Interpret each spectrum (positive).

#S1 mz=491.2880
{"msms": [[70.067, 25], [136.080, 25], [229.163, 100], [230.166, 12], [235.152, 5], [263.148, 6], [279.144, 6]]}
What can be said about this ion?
The ion is C25H39N4O6+. A better scan would help confirm this. Much of the strong signal is not assigned to this ion. RT 3.1 min.

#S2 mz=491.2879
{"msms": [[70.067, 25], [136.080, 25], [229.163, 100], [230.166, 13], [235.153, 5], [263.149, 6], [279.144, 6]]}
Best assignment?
The ion is C25H39N4O6+. A better scan would help confirm this. Much of the strong signal is not assigned to this ion. RT 3.2 min.

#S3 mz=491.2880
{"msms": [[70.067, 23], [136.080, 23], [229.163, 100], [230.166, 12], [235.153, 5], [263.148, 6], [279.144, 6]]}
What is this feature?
The ion is C25H39N4O6+. A better scan would help confirm this. Much of the strong signal is not assigned to this ion. RT 3.2 min.

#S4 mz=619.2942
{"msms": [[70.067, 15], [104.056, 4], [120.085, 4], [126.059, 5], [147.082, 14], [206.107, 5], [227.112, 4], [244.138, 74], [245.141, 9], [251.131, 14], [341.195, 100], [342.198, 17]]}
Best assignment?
C29H43N6O7S+; most likely C29H42N6O7S as [M+H]+. No structure assigned. A better scan would help confirm this. RT 3.2 min.
Structure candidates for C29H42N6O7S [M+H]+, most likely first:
  0.17 CSCCC(N)C(=O)NC(Cc1ccccc1)C(=O)N1CCCC1C(=O)N1CCCC1C(=O)NC(CCC(N)=O)C(=O)O (in silico)
  0.83 something else
Fragment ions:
  244.138 C12H22NO2S+
  206.107 C6H16N5OS+
  120.085 C5H14NS+

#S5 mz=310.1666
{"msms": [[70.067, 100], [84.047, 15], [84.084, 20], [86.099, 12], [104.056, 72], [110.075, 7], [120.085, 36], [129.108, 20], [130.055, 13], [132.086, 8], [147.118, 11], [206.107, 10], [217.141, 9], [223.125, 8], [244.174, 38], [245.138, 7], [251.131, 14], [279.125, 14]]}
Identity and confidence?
Tentative composition C16H24NO5+. Possibly formed in the source. Much of the strong signal is not assigned to this ion. RT 3.2 min.

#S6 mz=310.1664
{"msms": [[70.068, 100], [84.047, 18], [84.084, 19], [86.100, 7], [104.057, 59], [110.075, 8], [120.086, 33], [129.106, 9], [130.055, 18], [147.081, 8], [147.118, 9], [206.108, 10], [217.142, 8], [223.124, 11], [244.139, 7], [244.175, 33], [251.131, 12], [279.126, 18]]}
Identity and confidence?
Tentative composition C16H24NO5+. Possibly formed in the source. Much of the strong signal is not assigned to this ion. RT 3.2 min.

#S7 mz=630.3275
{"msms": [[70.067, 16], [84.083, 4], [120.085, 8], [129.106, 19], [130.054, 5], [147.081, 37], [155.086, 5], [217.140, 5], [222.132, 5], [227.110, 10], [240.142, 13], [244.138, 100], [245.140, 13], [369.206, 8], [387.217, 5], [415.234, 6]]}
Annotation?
C30H44N7O8+; most likely C30H43N7O8 as [M+H]+. No structure assigned. Likely class: Polypeptides. A better scan would help confirm this. RT 3.2 min.
Structure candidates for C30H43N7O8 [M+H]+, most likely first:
  0.17 NCCCCC(NC(=O)C1CCC(=O)N1)C(=O)NC(Cc1ccccc1)C(=O)N1CCCC1C(=O)NC(CCC(N)=O)C(=O)O (in silico)
  0.83 something else
Fragment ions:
  415.234 C21H35O8+
  387.217 C23H31O5+
  369.206 C23H29O4+
  155.086 C12H11+
  147.081 C10H11O+

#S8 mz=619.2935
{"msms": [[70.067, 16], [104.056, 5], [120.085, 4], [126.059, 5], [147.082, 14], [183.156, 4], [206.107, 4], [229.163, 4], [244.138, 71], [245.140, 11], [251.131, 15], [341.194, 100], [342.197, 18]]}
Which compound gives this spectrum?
C29H43N6O7S+; most likely C29H42N6O7S as [M+H]+. No structure assigned. A better scan would help confirm this. RT 3.2 min.
Structure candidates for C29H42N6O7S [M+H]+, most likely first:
  0.17 CSCCC(N)C(=O)NC(Cc1ccccc1)C(=O)N1CCCC1C(=O)N1CCCC1C(=O)NC(CCC(N)=O)C(=O)O (in silico)
  0.83 something else
Fragment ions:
  244.138 C12H22NO2S+
  147.082 C10H11O+
  120.085 C5H14NS+

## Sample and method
Source: Burkholderia
Acquired on: impact
Preparation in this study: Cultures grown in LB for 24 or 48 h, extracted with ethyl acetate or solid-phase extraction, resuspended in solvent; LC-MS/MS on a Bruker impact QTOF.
Sample: extract: solid-phase extraction; medium: LB; genotype: wild type; strain: Burkholderia cenocepacia J2315
Title: Burkholderia trimethoprim LB
Keywords: Burkholderia, Trimethoprim
